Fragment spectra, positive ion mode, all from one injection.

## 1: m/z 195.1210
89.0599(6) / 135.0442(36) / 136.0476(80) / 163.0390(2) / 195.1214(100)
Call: Tentative composition C11H16NO2+. The selected precursor is its M+1 isotope peak. Elutes at 1.5 min.

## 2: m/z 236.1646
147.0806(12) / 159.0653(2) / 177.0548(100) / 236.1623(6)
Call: Tentative composition C14H22NO2+. Elutes at 1.5 min.

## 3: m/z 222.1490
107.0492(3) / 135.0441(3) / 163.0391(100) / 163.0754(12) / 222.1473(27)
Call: Ion formula C13H20NO2+; adduct and structure open. Elutes at 1.2 min.

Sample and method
Acquired on: Q Exactive
This injection: run type: blank
Title: Moorea2021 Diel PearlJam Recharge
